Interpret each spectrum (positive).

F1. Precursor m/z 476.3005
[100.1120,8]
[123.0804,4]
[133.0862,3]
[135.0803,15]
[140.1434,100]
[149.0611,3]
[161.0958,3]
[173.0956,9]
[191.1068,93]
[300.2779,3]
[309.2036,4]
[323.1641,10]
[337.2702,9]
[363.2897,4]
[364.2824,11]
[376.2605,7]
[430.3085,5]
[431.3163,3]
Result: Best ion formula, uncertain: C27H42NO6+. Estimated probability 0.58. RT 13.0 min.
Annotated peaks: 135.0803 = C9H11O+; 173.0956 = C12H13O+; 191.1068 = C12H15O2+; 363.2897 = C23H39O3+

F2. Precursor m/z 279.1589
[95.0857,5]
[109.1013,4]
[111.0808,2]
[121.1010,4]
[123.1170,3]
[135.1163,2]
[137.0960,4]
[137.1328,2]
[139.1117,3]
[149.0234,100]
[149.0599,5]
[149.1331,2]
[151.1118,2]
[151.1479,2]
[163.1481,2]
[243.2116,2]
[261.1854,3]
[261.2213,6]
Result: Ion C16H23O4+, likely [M+H]+ of C16H22O4; structure open. Likely class: Benzene and substituted derivatives. Estimated probability 0.95. RT 13.0 min.
Annotated peaks: 95.0857 = C7H11+; 109.1013 = C8H13+; 137.0960 = C9H13O+; 149.0234 = C8H5O3+; 149.0599 = C9H9O2+
Structure candidates for C16H22O4 [M+H]+, most likely first: 0.30 Dibutyl phthalate, CCCCOC(=O)c1ccccc1C(=O)OCCCC; 0.07 Diisobutyl phthalate, CC(C)COC(=O)c1ccccc1C(=O)OCC(C)C; 0.05 MEHP, CCCCC(CC)COC(=O)c1ccccc1C(=O)O; 0.58 something else

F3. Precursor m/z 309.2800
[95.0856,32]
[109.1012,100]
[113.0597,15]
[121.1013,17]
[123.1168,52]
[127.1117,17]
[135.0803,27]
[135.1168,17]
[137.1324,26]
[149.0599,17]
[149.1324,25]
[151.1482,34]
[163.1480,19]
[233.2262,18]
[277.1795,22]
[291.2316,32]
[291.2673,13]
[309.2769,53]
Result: Ion C20H37O2+, likely [M+H]+ of C20H36O2; structure open. Estimated probability 0.78. RT 13.1 min.
Annotated peaks: 95.0856 = C7H11+; 109.1012 = C8H13+; 113.0597 = C6H9O2+; 121.1013 = C9H13+; 123.1168 = C9H15+; 127.1117 = C8H15O+; 135.0803 = C9H11O+; 135.1168 = C10H15+; 137.1324 = C10H17+; 149.1324 = C11H17+; 151.1482 = C11H19+; 163.1480 = C12H19+; 233.2262 = C17H29+ (loss of C3H8O2); 291.2673 = C20H35O+ (loss of H2O); 309.2769 = C20H37O2+ (precursor)

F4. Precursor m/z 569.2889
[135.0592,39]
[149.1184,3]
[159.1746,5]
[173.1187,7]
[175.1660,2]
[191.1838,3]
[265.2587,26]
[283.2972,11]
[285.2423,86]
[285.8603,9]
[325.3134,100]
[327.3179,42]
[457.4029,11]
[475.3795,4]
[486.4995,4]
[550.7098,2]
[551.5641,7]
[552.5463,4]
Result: Best ion formula, uncertain: C36H41O6+. This scan alone may not settle the call. Much of the strong signal is not assigned to this ion. RT 13.4 min.

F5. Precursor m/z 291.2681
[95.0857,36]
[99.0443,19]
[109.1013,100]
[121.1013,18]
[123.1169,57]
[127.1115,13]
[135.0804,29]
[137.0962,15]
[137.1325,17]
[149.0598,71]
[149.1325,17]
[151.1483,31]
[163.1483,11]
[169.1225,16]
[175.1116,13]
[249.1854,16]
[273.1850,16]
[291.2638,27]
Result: Best ion formula, uncertain: C20H35O+. Estimated probability 0.78. RT 13.5 min.
Annotated peaks: 95.0857 = C7H11+; 109.1013 = C8H13+; 121.1013 = C9H13+; 123.1169 = C9H15+; 127.1115 = C8H15O+; 135.0804 = C9H11O+; 137.0962 = C9H13O+; 137.1325 = C10H17+; 149.1325 = C11H17+; 151.1483 = C11H19+; 163.1483 = C12H19+

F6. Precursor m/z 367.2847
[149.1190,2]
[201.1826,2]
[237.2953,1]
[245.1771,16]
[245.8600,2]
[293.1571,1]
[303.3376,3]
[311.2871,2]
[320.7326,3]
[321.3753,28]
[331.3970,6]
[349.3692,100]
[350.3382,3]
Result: The ion is C22H39O4+. This scan alone may not settle the call. Much of the strong signal is not assigned to this ion. RT 13.5 min.

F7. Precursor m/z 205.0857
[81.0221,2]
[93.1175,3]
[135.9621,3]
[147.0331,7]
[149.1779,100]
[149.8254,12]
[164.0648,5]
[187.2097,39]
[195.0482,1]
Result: The ion is C12H13O3+. This scan alone may not settle the call. Much of the strong signal is not assigned to this ion. RT 13.5 min.

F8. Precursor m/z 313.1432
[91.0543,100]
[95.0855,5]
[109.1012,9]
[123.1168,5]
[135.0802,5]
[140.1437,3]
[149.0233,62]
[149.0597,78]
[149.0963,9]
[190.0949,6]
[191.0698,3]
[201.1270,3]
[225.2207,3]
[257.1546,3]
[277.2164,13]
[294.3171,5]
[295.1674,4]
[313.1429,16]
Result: Likely Benzyl butyl phthalate, CCCCOC(=O)c1ccccc1C(=O)OCc1ccccc1 or a close isomer (C19H20O4, [M+H]+). Likely class: Benzene and substituted derivatives. Estimated probability 0.70. RT 13.5 min.
Annotated peaks: 91.0543 = C7H7+; 95.0855 = C7H11+; 109.1012 = C8H13+; 123.1168 = C9H15+; 135.0802 = C9H11O+; 149.0233 = C8H5O3+; 149.0597 = C9H9O2+; 149.0963 = C10H13O+; 313.1429 = C19H21O4+ (precursor)
Structure candidates for C19H20O4 [M+H]+, most likely first: 0.70 Benzyl butyl phthalate, CCCCOC(=O)c1ccccc1C(=O)OCc1ccccc1; 0.30 something else

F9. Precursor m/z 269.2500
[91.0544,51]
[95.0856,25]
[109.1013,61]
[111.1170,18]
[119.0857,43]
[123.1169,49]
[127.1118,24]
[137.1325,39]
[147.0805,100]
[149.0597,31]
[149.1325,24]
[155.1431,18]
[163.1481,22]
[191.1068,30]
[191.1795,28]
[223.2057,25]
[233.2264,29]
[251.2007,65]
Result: Unknown. RT 13.6 min.

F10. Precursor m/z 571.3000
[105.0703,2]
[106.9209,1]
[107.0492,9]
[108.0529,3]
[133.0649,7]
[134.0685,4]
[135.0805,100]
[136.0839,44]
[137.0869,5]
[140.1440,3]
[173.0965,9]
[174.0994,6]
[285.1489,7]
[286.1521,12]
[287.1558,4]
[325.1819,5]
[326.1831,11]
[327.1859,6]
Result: Fragments with one fitting formula: 135.0805 C9H11O+, 107.0492 C7H7O+. RT 13.7 min.

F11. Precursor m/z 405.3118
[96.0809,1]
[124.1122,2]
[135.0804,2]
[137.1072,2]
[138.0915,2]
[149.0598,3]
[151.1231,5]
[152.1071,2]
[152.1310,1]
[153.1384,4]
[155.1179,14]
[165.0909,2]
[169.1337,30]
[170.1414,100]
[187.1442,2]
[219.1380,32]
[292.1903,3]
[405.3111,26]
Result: Best ion formula, uncertain: C24H41N2O3+. This scan alone may not settle the call. Estimated probability 0.72. RT 13.8 min.
Annotated peaks: 151.1231 = C9H15N2+; 153.1384 = C9H17N2+; 155.1179 = C8H15N2O+; 169.1337 = C9H17N2O+; 219.1380 = C14H19O2+; 405.3111 = C24H41N2O3+ (precursor)

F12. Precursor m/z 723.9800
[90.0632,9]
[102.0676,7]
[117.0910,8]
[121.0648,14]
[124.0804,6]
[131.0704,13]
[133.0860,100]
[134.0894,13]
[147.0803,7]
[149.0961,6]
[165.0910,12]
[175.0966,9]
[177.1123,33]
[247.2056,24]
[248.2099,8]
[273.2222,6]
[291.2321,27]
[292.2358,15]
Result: Fragments with one fitting formula: 149.0961 C10H13O+, 133.0860 C6H13O3+, 131.0704 C6H11O3+, 121.0648 C8H9O+, 117.0910 C6H13O2+. Possible markers: 133.0860 (polyethylene glycol unit). RT 13.8 min.

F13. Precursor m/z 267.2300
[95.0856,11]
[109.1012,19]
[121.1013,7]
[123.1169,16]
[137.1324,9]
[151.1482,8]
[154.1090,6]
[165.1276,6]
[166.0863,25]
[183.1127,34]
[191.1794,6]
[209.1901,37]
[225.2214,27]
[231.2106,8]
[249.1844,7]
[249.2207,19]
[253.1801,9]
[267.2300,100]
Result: Losses from the precursor: H2O to 249.2207, 2 H2O to 231.2106. Fragments with one fitting formula: 151.1482 C11H19+, 137.1324 C10H17+, 123.1169 C9H15+, 121.1013 C9H13+, 109.1012 C8H13+, 95.0856 C7H11+. RT 13.9 min.

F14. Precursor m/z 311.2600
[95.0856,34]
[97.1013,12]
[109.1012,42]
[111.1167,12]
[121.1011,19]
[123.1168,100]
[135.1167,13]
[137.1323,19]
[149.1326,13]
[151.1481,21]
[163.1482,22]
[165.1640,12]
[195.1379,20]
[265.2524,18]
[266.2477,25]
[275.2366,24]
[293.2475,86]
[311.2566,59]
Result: Best ion formula, uncertain: C19H35O3+. Estimated probability 0.74. RT 13.9 min.
Annotated peaks: 95.0856 = C7H11+; 97.1013 = C7H13+; 109.1012 = C8H13+; 111.1167 = C8H15+; 121.1011 = C9H13+; 123.1168 = C9H15+; 135.1167 = C10H15+; 137.1323 = C10H17+; 149.1326 = C11H17+; 151.1481 = C11H19+; 163.1482 = C12H19+; 165.1640 = C12H21+; 195.1379 = C12H19O2+; 265.2524 = C18H33O+ (loss of CH2O2); 275.2366 = C19H31O+ (loss of 2 H2O); 293.2475 = C19H33O2+ (loss of H2O); 311.2566 = C19H35O3+ (precursor)

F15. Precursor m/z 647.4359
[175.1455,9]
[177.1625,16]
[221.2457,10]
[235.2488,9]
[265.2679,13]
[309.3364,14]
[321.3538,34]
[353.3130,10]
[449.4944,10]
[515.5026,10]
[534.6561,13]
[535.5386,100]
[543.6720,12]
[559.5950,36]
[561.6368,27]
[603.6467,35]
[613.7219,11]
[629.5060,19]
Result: The ion is C34H63O11+. This scan alone may not settle the call. Much of the strong signal is not assigned to this ion. RT 14.0 min.

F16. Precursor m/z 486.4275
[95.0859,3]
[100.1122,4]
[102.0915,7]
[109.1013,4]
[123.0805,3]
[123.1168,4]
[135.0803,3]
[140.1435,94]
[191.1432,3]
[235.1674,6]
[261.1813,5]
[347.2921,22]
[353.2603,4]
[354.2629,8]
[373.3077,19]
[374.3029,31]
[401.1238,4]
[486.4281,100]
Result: Best ion formula, uncertain: C28H52N7+. Estimated probability 0.50. RT 14.0 min.
Annotated peaks: 123.1168 = C9H15+; 140.1435 = C9H18N+; 235.1674 = C11H19N6+; 261.1813 = C13H21N6+; 347.2921 = C19H35N6+; 373.3077 = C21H37N6+; 374.3029 = C20H36N7+; 486.4281 = C28H52N7+ (precursor)
Structure candidates for C28H51N7 [M+H]+, most likely first: 0.22 CCCCCCCCN(c1nc(N2CCCC2)nc(N2CCCC2)n1)C1CC(C)(C)NC(C)(C)C1; 0.78 something else

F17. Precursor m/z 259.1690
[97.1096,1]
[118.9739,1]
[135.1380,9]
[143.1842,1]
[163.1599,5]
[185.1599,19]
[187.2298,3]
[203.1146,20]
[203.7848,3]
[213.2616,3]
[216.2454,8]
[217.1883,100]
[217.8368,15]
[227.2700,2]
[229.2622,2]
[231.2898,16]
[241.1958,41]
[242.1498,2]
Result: The ion is C17H23O2+. This scan alone may not settle the call. Much of the strong signal is not assigned to this ion. RT 14.2 min.

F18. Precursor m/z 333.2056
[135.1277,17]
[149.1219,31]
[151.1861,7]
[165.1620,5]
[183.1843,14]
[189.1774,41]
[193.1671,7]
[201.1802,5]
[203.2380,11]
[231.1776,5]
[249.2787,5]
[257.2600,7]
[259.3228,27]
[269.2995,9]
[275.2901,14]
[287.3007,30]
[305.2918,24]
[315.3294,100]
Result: The ion is C20H29O4+. This scan alone may not settle the call. Much of the strong signal is not assigned to this ion. RT 14.2 min.

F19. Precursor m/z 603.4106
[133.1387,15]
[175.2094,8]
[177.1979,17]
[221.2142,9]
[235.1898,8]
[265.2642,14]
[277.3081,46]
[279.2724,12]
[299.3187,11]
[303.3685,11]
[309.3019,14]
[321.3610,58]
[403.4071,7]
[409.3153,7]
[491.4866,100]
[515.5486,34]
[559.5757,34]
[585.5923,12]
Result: Best ion formula, uncertain: C32H59O10+. This scan alone may not settle the call. Much of the strong signal is not assigned to this ion. RT 14.2 min.

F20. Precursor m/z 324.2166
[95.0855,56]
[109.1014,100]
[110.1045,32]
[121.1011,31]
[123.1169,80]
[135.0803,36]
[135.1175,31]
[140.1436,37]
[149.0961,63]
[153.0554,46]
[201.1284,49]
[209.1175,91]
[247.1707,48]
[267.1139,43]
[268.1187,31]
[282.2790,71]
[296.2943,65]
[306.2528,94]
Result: The ion is C18H30NO4+. This scan alone may not settle the call. Estimated probability 0.92. RT 14.3 min.
Annotated peaks: 95.0855 = C7H11+; 109.1014 = C8H13+; 121.1011 = C9H13+; 123.1169 = C9H15+; 135.0803 = C9H11O+; 135.1175 = C10H15+; 149.0961 = C10H13O+; 153.0554 = C8H9O3+; 209.1175 = C12H17O3+

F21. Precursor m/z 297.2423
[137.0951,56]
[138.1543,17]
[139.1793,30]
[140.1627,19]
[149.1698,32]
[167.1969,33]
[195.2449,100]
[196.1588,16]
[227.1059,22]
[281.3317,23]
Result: The ion is C18H33O3+. This scan alone may not settle the call. Much of the strong signal is not assigned to this ion. RT 14.4 min.

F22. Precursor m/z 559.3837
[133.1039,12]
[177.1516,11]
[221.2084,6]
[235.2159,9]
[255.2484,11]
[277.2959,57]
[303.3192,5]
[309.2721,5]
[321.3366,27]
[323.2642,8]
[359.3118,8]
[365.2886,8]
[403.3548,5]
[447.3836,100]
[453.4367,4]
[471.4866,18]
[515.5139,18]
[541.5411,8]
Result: The ion is C30H55O9+. This scan alone may not settle the call. Much of the strong signal is not assigned to this ion. RT 14.4 min.

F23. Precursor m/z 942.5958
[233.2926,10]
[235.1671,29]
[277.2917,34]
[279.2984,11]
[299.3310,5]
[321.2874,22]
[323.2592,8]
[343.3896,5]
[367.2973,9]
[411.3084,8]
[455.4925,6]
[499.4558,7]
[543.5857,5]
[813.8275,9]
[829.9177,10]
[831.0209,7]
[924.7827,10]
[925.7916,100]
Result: The ion is C46H88NO18+. This scan alone may not settle the call. Much of the strong signal is not assigned to this ion. RT 14.5 min.

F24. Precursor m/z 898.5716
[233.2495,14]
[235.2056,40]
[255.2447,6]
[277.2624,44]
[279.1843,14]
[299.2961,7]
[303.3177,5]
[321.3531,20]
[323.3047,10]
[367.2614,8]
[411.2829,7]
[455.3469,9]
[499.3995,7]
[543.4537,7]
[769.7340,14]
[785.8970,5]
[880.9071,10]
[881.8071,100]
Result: The ion is C44H84NO17+. This scan alone may not settle the call. Much of the strong signal is not assigned to this ion. RT 14.6 min.

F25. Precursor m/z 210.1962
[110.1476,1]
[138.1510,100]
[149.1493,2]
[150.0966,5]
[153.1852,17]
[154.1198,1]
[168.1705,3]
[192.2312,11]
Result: The ion is C12H24N3+. This scan alone may not settle the call. Much of the strong signal is not assigned to this ion. RT 14.6 min.

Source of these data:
Organism: Homo sapiens
MS platform: LTQ Orbitrap Velos
Sample metadata: method: lipidomics LC-MS/MS positive mode, HSS T3 column, LTQ Orbitrap Velos; material: primary human airway epithelial cells; time: 12 h; treatment: icMERS-CoV infection
Project: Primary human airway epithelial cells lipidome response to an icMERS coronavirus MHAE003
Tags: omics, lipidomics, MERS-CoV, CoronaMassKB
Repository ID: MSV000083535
